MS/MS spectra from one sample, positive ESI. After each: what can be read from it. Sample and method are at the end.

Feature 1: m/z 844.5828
(115.0754 1%); (117.0916 1%) C6H13O2+; (123.0418 2%); (173.0752 3%); (181.0842 1%); (184.0736 21%) C5H15NO4P+; (185.0768 5%); (186.0778 3%); (186.1254 1%); (197.0784 1%); (209.0783 1%); (211.0941 1%); (223.0909 1%); (237.1088 1%); (253.1047 1%); (389.2528 1%); (447.2905 2%) C30H39O3+; (471.2210 1%); (485.2374 1%); (505.3380 1%); (563.3773 1%); (621.4156 1%); (679.4568 1%); (737.5084 1%) C42H74O8P+; (795.5346 1%); (840.6392 2%); (841.6439 2%); (844.5828 100%) C49H83NO8P+ precursor
Which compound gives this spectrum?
Ion formula probably C49H83NO8P+. Estimated probability 0.76. Observed at 10.3 min.

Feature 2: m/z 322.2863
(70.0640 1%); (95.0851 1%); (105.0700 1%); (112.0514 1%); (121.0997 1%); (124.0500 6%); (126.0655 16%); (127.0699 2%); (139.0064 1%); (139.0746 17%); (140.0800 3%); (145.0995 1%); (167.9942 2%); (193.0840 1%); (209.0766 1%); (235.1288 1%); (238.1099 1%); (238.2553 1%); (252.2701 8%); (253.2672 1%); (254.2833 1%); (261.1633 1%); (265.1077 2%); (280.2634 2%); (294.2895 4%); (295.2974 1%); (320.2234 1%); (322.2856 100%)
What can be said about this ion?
Small ions: 126.0655 C5H8N3O+, 124.0500 C5H6N3O+, 95.0851 C7H11+. No confident formula. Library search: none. Observed at 7.5 min.

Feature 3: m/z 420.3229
(95.0613 4%); (110.0715 97%) C5H8N3+; (111.0741 7%); (156.0768 100%) C6H10N3O2+; (157.0795 7%); (347.3432 7%); (374.3181 5%) C23H40N3O+ loss of CH2O2; (374.3558 3%); (420.3216 12%) C24H42N3O3+ precursor
What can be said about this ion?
Tentatively the lipid FA 18:1 amide of histidine (C24H41N3O3, [M+H]+). Estimated probability 0.53. Observed at 7.0 min.

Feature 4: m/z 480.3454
(86.0969 11%) C5H12N+; (104.1068 100%) C5H14NO+; (105.1092 11%); (123.0416 4%); (124.9999 29%) C2H6O4P+; (166.0623 7%) C5H13NO3P+; (167.9952 5%); (168.0790 6%) C5H15NO3P+; (184.0737 80%) C5H15NO4P+; (185.0770 5%); (308.2952 16%) C20H38NO+; (309.3033 3%); (318.2419 3%); (480.3451 55%) C24H51NO6P+ precursor
Annotation?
Ion C24H51NO6P+, likely [M+H]+ of C24H50NO6P; structure open. Likely class: Glycerophospholipids. Estimated probability 0.96. Observed at 6.9 min.

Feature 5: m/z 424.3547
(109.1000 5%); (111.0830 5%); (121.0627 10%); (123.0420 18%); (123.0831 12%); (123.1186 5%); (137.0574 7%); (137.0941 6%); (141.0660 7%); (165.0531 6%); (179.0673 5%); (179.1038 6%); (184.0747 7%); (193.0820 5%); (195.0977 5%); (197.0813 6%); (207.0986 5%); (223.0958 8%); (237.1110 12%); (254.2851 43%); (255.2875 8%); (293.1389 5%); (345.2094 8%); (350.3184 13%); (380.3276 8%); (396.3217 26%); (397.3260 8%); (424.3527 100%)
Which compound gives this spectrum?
Mass differences fit C2H4 to 396.3217. Small ions: 141.0660 C6H9N2O2+. No confident formula. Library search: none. Observed at 8.3 min.

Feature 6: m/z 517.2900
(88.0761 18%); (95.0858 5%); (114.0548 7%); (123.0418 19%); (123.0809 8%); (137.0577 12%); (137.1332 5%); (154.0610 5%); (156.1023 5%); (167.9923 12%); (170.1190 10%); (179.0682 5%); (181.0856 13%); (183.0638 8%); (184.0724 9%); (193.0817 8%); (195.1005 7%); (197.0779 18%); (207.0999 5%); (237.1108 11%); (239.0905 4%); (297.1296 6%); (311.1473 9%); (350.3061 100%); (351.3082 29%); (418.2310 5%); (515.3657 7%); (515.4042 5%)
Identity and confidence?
Small ions: 123.0809 C8H11O+, 114.0548 C5H8NO2+, 95.0858 C7H11+, 88.0761 C4H10NO+. No confident formula. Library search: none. Observed at 9.0 min.

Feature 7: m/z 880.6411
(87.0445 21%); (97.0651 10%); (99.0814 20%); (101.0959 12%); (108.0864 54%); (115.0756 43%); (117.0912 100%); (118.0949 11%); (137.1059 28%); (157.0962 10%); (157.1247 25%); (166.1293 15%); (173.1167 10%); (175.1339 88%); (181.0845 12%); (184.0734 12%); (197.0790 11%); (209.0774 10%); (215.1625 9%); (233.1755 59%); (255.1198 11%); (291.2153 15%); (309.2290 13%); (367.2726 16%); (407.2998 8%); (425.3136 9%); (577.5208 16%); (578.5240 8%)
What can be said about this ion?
Small ions: 117.0912 C6H13O2+, 115.0756 C6H11O2+, 97.0651 C6H9O+, 87.0445 C4H7O2+. No confident formula. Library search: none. Observed at 10.7 min.

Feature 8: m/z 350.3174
(70.0656 1%) C4H8N+; (124.0513 2%) C5H6N3O+; (126.0667 9%) C5H8N3O+; (127.0686 1%); (138.0660 1%) C6H8N3O+; (139.0742 12%) C6H9N3O+•; (140.0801 2%); (280.2990 5%) C19H38N+ loss of C2H2N2O; (281.3045 1%); (322.3228 3%) C20H40N3+ loss of CO; (323.3246 1%); (350.3176 100%) C21H40N3O+ precursor
What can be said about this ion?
Ion C21H40N3O+, likely [M+H]+ of C21H39N3O; structure open. Estimated probability 0.77. Observed at 8.3 min.

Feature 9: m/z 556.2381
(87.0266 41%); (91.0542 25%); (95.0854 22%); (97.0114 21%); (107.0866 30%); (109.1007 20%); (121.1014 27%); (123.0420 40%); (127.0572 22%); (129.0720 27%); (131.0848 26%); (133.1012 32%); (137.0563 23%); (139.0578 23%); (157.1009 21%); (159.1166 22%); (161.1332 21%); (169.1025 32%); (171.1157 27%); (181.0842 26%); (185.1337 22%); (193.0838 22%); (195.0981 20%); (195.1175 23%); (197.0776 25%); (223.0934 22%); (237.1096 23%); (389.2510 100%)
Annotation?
Small ions: 161.1332 C12H17+, 159.1166 C12H15+, 157.1009 C12H13+, 133.1012 C10H13+, 131.0848 C10H11+, 121.1014 C9H13+, 109.1007 C8H13+, 95.0854 C7H11+, 91.0542 C7H7+. Possible markers: 91.0542 (benzyl or tropylium). No confident formula. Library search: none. Observed at 10.1 min.

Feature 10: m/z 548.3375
(86.0974 6%) C5H12N+; (104.1074 24%) C5H14NO+; (125.0006 4%) C2H6O4P+; (173.0211 6%) C3H10O6P+; (184.0733 100%) C5H15NO4P+; (185.0762 6%); (333.2793 33%) C22H37O2+; (334.2827 7%); (351.2902 3%); (376.3206 4%); (389.3054 4%) C25H41O3+; (407.3161 28%) C25H43O4+; (408.3208 8%); (487.2825 7%) C25H44O7P+ loss of C2H7NO; (505.2916 10%) C25H46O8P+ loss of C2H5N; (506.2975 4%); (530.3600 4%)
Best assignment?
Ion formula probably C27H51NO8P+. Estimated probability 0.86. Observed at 7.4 min.

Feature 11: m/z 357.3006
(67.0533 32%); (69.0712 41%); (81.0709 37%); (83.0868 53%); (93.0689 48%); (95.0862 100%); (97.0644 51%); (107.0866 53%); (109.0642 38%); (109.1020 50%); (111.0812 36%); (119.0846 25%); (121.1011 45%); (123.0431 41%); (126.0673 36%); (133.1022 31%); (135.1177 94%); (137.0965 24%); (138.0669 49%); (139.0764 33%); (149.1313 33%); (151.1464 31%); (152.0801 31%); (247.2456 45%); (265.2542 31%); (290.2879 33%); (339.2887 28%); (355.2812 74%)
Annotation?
Tentatively the lipid MG 18:1 (C21H40O4, [M+H]+). Observed at 7.6 min.

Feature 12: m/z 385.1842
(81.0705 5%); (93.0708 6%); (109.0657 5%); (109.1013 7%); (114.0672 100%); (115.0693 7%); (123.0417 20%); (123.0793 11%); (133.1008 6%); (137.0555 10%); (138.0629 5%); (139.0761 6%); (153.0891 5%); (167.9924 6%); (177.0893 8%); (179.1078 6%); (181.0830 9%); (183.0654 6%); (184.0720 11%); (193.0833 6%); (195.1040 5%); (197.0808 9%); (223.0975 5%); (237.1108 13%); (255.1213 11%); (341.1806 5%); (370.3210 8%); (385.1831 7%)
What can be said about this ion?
Small ions: 139.0761 C8H11O2+, 133.1008 C10H13+, 109.1013 C8H13+. No confident formula. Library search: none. Observed at 8.1 min.

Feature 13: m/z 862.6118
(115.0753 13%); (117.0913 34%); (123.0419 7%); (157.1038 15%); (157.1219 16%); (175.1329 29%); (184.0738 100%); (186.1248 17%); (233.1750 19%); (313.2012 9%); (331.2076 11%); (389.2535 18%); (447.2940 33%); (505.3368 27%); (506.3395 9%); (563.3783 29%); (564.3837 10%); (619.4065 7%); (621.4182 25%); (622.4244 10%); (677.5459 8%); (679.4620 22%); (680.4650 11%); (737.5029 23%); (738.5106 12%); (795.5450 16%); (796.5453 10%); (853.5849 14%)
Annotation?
Small ions: 117.0913 C6H13O2+, 115.0753 C6H11O2+. No confident formula. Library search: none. Observed at 10.5 min.

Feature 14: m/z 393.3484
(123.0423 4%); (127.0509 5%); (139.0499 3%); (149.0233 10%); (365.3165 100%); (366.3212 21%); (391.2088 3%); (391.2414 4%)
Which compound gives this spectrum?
Mass differences fit C2H4 to 365.3165. Tentative formulas, best first: C24H45N2O2+ (score 0.42, explains 41%). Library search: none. Observed at 10.0 min.

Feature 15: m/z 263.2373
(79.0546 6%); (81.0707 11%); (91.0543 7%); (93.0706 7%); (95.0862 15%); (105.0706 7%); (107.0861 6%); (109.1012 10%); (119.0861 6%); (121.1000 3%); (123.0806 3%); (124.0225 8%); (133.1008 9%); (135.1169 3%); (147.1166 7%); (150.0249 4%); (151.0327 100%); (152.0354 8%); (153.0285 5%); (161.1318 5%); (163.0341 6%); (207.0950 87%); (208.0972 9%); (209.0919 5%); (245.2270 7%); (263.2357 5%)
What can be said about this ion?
The ion is C18H31O+. Much of the strong signal is not assigned to this ion. Observed at 7.3 min.

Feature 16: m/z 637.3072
(99.0430 3%); (123.0423 8%); (123.0805 3%); (137.0575 3%); (147.1165 3%); (237.1093 4%); (239.0459 5%) C11H12O4P+; (295.1140 5%); (295.1501 3%); (323.1460 4%); (337.0243 31%) C11H15O8P2+; (338.0283 4%); (341.1558 4%); (351.1766 4%); (364.3333 13%); (365.3379 4%); (393.0873 39%) C15H23O8P2+; (394.0919 4%); (469.1187 8%) C21H27O8P2+; (525.1807 39%) C25H35O8P2+; (526.1823 10%); (527.1888 3%); (581.2436 100%) C29H43O8P2+ loss of C4H8; (582.2477 35%); (583.2511 7%); (637.3076 28%) C33H51O8P2+ precursor
What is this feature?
Ion formula probably C33H51O8P2+. Estimated probability 0.58. Observed at 8.7 min.
Structure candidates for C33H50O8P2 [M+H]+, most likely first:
- 47% CC(C)(C)c1ccc(OP2(=O)OCC3(CO2)COP(=O)(Oc2ccc(C(C)(C)C)cc2C(C)(C)C)OC3)c(C(C)(C)C)c1
- 53% something else

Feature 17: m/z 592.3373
(86.0973 7%) C5H12N+; (104.1075 34%) C5H14NO+; (123.0408 6%); (146.9813 13%) C2H5NaO4P+; (181.0839 4%); (184.0740 8%); (387.2911 7%) C25H39O3+; (409.2736 5%); (489.2441 4%); (533.2653 100%) C27H43NaO7P+ loss of C3H9N; (534.2697 36%); (535.2741 6%); (592.3406 15%) C30H52NNaO7P+ precursor
Best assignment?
Tentatively the lipid LPC 22:5 (C30H52NO7P, [M+Na]+). Estimated probability 0.54. Observed at 7.1 min.

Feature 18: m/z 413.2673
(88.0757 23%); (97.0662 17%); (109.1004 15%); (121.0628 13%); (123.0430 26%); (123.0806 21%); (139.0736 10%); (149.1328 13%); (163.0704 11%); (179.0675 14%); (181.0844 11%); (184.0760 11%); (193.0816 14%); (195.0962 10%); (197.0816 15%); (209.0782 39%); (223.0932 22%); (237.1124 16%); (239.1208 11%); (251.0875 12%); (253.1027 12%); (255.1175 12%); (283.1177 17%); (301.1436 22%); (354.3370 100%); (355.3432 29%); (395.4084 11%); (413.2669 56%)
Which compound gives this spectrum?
Small ions: 149.1328 C11H17+, 123.0806 C8H11O+, 109.1004 C8H13+, 88.0757 C4H10NO+. No confident formula. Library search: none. Observed at 9.7 min.

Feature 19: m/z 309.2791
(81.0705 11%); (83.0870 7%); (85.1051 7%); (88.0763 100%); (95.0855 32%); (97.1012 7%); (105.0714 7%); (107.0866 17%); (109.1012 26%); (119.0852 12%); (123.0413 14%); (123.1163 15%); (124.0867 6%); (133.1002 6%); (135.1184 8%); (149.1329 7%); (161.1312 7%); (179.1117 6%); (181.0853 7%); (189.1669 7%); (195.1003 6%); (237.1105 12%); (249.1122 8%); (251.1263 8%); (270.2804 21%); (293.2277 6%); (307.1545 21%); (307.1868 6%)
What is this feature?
The ion is C20H37O2+. Much of the strong signal is not assigned to this ion. Observed at 8.5 min.

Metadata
Source given for the study: food metagenome
MS platform: maXis
Preparation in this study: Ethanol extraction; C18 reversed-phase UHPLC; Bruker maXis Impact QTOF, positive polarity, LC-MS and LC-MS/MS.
This injection: extract: ethanol; food: Tuna with manoco; material: food; method: C18 RP-UHPLC, maXis Impact, positive mode; setting: Amazon food
Study: UrbanizationGradient Foods
